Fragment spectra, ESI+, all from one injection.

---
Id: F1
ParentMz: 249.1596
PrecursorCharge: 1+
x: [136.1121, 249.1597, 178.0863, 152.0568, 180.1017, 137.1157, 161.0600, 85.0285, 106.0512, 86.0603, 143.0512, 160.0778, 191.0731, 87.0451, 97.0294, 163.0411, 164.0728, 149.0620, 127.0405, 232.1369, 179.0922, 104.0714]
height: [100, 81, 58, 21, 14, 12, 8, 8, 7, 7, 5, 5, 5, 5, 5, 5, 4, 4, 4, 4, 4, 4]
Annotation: Ranked ion formulas (unconfirmed): C14H21N2O2+ (53% of fragment height). The first would be C14H20N2O2 as [M+H]+. If C14H21N2O2+: main product ions: 180.1017 C10H14NO2+, 178.0863 C10H12NO2+, 161.0600 C10H9O2+, 136.1121 C9H14N+, 97.0294 C5H5O2+, 87.0451 C4H7O2+, 86.0603 C4H8NO+, 85.0285 C4H5O2+. Retention 1.6 min.

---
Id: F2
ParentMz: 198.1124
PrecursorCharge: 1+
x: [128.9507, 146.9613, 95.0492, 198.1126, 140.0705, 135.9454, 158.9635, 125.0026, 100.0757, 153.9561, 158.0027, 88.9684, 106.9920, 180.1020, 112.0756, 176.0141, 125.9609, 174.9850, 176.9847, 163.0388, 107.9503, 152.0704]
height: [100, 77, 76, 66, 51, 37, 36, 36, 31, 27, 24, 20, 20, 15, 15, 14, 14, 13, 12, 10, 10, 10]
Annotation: The ion is C10H16NO3+. Another ion of the same compound would help confirm this. Much of the strong signal is not assigned to this ion. Retention 1.6 min.

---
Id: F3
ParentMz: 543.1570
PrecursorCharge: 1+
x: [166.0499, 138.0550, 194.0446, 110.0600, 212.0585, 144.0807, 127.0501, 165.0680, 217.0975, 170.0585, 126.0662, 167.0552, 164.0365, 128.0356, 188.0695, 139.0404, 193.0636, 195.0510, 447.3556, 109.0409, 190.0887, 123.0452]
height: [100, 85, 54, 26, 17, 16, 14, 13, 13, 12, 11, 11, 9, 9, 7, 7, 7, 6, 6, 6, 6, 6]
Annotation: Low-mass fragments fit 144.0807 C10H10N+, 127.0501 C5H7N2O2+. Retention 1.7 min.

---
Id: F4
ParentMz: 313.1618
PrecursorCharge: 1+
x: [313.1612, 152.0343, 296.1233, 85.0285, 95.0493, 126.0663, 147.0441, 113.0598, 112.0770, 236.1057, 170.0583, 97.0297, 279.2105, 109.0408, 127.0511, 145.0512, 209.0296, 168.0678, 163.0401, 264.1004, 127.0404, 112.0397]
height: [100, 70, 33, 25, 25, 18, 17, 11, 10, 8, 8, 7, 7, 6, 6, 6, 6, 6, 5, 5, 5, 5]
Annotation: Low-mass fragments fit 112.0397 C5H6NO2+, 85.0285 C4H5O2+. Retention 1.7 min.

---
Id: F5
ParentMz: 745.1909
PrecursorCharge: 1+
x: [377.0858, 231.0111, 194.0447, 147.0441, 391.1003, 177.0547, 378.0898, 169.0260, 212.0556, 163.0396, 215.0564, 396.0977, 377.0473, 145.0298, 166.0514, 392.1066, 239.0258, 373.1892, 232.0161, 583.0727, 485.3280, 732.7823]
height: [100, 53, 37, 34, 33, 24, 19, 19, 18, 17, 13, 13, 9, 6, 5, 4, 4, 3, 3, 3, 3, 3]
label: [null, "C6H8NaO8+", null, "C9H7O2+", null, "C10H9O3+", null, "C9H6NaO2+", null, "C9H7O3+", null, null, "C15H14NaO10+", null, null, null, null, null, null, null, null, null]
Annotation: C33H38NaO18+; most likely C33H38O18 as [M+Na]+. No structure assigned. A better scan would help confirm this. (p = 0.71). Retention 1.8 min.

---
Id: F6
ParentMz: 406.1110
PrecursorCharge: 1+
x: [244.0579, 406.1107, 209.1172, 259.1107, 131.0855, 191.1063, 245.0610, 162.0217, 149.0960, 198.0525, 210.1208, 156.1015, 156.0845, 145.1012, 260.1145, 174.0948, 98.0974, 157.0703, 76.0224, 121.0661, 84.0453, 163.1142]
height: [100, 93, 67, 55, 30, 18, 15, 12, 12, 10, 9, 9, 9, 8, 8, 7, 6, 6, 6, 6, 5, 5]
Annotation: Neutral losses: C6H10O5 to 244.0579. Low-mass fragments fit 145.1012 C11H13+, 131.0855 C10H11+, 98.0974 C6H12N+, 84.0453 C4H6NO+. Retention 1.8 min.

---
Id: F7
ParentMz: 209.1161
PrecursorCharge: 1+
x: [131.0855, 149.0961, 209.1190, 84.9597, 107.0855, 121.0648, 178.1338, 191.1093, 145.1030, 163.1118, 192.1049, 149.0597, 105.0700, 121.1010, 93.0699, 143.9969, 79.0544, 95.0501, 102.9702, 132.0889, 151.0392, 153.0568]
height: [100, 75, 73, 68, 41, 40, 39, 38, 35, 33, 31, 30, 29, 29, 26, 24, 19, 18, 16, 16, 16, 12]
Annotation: Neutral losses: CH2O2 to 163.1118, C2H4O2 to 149.0961. Low-mass fragments fit 131.0855 C10H11+, 107.0855 C8H11+, 105.0700 C8H9+, 93.0699 C7H9+, 79.0544 C6H7+. Retention 1.8 min.

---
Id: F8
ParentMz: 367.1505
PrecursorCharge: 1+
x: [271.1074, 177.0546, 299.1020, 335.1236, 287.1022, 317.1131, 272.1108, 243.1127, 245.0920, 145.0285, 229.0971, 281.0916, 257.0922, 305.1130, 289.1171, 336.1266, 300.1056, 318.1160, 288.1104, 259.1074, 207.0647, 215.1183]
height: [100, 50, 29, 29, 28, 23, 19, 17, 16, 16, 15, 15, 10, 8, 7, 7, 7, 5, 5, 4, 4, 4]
label: ["C15H15N2O3+ (loss of C2H8O4)", "C10H9O3+ (loss of C7H14N2O4)", "C16H15N2O4+ (loss of CH8O3)", "C16H19N2O6+ (loss of CH4O)", "C15H15N2O4+ (loss of C2H8O3)", "C16H17N2O5+ (loss of CH6O2)", null, "C14H15N2O2+ (loss of C3H8O5)", "C13H13N2O3+ (loss of C4H10O4)", "C9H5O2+", "C13H13N2O2+ (loss of C4H10O5)", "C16H13N2O3+ (loss of CH10O4)", "C14H13N2O3+ (loss of C3H10O4)", "C15H17N2O5+ (loss of C2H6O2)", "C15H17N2O4+ (loss of C2H6O3)", null, null, null, null, "C14H15N2O3+ (loss of C3H8O4)", "C11H11O4+ (loss of C6H12N2O3)", null]
Annotation: C17H23N2O7+; most likely C17H22N2O7 as [M+H]+. No structure assigned. (p = 0.78). Retention 1.8 min.

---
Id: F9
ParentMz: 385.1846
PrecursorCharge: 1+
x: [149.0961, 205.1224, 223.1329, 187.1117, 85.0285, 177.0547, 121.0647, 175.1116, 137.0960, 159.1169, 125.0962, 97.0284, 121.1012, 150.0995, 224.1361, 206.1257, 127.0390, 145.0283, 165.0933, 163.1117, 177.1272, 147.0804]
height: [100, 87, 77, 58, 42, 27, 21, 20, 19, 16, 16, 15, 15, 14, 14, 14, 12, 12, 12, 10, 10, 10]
label: ["C10H13O+", "C13H17O2+ (loss of C6H12O6)", "C13H19O3+ (loss of C6H10O5)", "C13H15O+ (loss of C6H14O7)", "C4H5O2+", "C10H9O3+", "C8H9O+", "C12H15O+", "C9H13O+", "C12H15+", "C8H13O+", "C5H5O2+", null, null, null, null, "C6H7O3+", "C9H5O2+", null, "C11H15O+", "C12H17O+", "C10H11O+"]
Annotation: C19H29O8+; most likely C19H28O8 as [M+H]+. No structure assigned. (p = 0.87). Retention 1.9 min.

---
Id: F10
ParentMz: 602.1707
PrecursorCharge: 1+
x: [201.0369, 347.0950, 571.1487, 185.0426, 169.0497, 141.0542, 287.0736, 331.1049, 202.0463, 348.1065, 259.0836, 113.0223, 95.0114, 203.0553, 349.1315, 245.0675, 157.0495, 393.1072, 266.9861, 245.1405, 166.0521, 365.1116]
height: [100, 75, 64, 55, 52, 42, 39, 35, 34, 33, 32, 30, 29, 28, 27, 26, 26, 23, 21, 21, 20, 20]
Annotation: Unassigned. Retention 2.1 min.

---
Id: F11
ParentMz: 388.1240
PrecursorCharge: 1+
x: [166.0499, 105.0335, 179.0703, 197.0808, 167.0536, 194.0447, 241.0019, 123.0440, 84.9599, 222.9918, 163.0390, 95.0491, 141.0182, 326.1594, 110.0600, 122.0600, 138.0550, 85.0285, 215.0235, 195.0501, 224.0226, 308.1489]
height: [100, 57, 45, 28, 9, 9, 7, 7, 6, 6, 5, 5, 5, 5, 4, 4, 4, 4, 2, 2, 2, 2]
label: ["C8H8NO3+", "C7H5O+", "C10H11O3+", "C10H13O4+ (loss of C6H9NO6)", null, "C9H8NO4+ (loss of C7H14O6)", null, "C7H7O2+", null, null, "C9H7O3+", "C6H7O+", "C6H5O4+", null, "C6H8NO+", "C7H8NO+", null, null, null, null, null, null]
Annotation: Ion formula probably C16H22NO10+. (p = 0.83). Retention 2.1 min.

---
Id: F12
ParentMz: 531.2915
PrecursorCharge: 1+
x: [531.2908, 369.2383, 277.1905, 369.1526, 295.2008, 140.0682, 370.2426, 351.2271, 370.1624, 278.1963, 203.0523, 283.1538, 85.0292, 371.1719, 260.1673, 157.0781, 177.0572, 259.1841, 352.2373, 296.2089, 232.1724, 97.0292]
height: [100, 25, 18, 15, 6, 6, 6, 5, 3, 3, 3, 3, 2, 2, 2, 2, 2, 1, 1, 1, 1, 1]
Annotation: Neutral losses: C6H10O5 to 369.2383, C6H12O6 to 351.2271. Low-mass fragments fit 85.0292 C4H5O2+. Retention 2.2 min.

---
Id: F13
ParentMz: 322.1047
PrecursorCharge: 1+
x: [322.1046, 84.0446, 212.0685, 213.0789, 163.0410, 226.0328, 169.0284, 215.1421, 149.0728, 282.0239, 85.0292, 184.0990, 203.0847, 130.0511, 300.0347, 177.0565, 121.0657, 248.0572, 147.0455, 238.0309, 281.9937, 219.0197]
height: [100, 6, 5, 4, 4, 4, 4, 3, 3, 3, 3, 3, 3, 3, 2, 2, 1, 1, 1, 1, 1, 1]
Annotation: Low-mass fragments fit 121.0657 C8H9O+, 85.0292 C4H5O2+, 84.0446 C4H6NO+. Retention 2.2 min.

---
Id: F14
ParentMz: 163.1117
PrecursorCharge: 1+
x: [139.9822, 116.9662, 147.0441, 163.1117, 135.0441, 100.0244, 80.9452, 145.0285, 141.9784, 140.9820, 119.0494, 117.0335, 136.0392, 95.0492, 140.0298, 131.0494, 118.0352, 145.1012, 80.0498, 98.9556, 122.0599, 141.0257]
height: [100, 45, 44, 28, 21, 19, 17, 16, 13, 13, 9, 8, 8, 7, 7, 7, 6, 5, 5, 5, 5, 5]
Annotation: Ion formula probably C11H15O+. Much of the strong signal is not assigned to this ion. Retention 2.2 min.

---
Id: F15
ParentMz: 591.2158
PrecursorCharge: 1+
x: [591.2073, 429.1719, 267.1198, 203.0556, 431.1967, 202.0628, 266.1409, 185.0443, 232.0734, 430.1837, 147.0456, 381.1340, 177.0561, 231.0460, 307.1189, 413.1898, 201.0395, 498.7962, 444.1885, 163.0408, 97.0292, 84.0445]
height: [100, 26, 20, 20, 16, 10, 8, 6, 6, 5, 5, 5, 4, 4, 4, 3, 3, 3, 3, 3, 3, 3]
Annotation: Low-mass fragments fit 97.0292 C5H5O2+, 84.0445 C4H6NO+. Retention 2.2 min.

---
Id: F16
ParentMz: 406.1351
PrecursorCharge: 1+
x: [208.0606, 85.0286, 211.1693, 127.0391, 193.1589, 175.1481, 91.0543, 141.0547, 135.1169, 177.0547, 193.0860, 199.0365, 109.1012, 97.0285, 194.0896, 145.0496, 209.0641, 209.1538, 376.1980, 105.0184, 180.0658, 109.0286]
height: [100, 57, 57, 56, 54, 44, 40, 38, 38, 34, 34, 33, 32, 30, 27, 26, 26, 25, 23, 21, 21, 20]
label: ["C10H10NO4+ (loss of C6H14O7)", "C4H5O2+", "C13H23O2+ (loss of C3HNO9)", "C6H7O3+", "C13H21O+", "C13H19+", "C7H7+", "C7H9O3+", "C10H15+", "C10H9O3+", "C11H13O3+", null, "C8H13+", "C5H5O2+", null, "C6H9O4+", null, "C13H21O2+ (loss of C3H3NO9)", null, "C3H5O4+", "C9H10NO3+", "C6H5O2+"]
Annotation: Ion formula probably C16H24NO11+. (p = 0.57). Retention 2.2 min.

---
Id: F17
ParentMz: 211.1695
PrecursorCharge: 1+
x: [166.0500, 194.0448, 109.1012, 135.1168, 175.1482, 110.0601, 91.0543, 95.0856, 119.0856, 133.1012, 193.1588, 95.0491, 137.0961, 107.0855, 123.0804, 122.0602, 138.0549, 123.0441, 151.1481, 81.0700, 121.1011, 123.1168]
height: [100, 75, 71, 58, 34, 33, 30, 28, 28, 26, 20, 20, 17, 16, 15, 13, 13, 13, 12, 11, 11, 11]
label: [null, null, "C8H13+ (loss of C5H10O2)", "C10H15+ (loss of C3H8O2)", "C13H19+ (loss of 2 H2O)", null, "C7H7+ (loss of C6H16O2)", "C7H11+ (loss of C6H12O2)", null, "C10H13+ (loss of C3H10O2)", "C13H21O+ (loss of H2O)", "C6H7O+ (loss of C7H16O)", "C9H13O+ (loss of C4H10O)", "C8H11+ (loss of C5H12O2)", "C8H11O+ (loss of C5H12O)", null, null, null, "C11H19+ (loss of C2H4O2)", "C6H9+ (loss of C7H14O2)", null, "C9H15+ (loss of C4H8O2)"]
Annotation: C13H23O2+; most likely C13H22O2 as [M+H]+. No structure assigned. (p = 0.96). Retention 2.2 min.

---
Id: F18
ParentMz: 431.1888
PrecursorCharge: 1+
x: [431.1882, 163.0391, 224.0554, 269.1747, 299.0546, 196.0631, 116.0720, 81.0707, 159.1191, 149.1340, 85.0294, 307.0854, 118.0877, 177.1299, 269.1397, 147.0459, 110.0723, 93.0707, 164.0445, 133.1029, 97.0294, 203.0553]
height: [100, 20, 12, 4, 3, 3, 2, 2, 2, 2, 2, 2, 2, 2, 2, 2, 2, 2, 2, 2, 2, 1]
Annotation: Low-mass fragments fit 93.0707 C7H9+, 85.0294 C4H5O2+, 81.0707 C6H9+. Retention 2.3 min.

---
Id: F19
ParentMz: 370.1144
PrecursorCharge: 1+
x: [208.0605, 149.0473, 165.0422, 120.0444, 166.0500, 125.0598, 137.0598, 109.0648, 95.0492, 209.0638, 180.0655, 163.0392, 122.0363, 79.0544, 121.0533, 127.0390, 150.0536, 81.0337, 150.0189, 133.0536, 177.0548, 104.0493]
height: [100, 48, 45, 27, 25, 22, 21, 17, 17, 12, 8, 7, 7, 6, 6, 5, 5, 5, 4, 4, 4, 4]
label: ["C10H10NO4+ (loss of C6H10O5)", "C8H7NO2+•", "C8H7NO3+•", "C7H6NO+", "C8H8NO3+", "C7H9O2+", "C8H9O2+", "C7H9O+", "C6H7O+", null, "C9H10NO3+ (loss of C7H10O6)", "C9H7O3+", null, "C6H7+", null, "C6H7O3+", null, "C5H5O+", "C7H4NO3+", null, "C10H9O3+ (loss of C6H11NO6)", "C7H6N+"]
Annotation: C16H20NO9+; most likely C16H19NO9 as [M+H]+. No structure assigned. (p = 0.75). Retention 2.4 min.

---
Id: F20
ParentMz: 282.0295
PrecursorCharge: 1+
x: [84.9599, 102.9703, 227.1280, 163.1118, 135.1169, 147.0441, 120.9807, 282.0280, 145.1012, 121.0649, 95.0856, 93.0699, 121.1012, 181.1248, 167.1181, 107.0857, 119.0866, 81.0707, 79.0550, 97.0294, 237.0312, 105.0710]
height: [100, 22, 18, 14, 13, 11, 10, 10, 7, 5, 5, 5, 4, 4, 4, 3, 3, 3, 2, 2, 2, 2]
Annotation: Reads as inorganic or metal-containing ion. (p = 0.80). Retention 2.4 min.

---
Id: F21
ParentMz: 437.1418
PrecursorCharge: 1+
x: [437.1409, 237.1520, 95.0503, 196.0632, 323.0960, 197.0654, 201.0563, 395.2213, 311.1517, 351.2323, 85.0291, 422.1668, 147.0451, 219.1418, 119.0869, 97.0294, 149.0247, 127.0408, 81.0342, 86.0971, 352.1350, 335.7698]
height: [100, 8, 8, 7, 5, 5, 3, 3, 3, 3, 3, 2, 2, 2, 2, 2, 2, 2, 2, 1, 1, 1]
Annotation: Low-mass fragments fit 97.0294 C5H5O2+, 86.0971 C5H12N+, 85.0291 C4H5O2+, 81.0342 C5H5O+. Retention 2.4 min.

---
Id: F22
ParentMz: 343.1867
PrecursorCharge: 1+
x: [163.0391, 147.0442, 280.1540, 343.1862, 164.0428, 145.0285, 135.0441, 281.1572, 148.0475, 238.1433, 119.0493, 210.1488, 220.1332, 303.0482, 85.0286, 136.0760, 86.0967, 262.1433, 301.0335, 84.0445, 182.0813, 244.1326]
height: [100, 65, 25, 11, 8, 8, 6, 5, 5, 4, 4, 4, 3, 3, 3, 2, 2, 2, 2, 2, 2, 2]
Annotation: Ranked ion formulas (unconfirmed): C16H27N2O6+ (90% of fragment height). Retention 2.5 min.

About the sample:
Sample origin: Zea mays
Acquired on: Q-Exactive
Preparation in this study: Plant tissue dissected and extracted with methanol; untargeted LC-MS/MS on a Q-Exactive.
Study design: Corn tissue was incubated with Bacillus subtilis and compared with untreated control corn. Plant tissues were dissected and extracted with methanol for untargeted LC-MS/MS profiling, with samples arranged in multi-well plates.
Material: corn plant tissue
Extract: methanol
Treatment: untreated control
Data set: Corn-Bacillus Interaction V
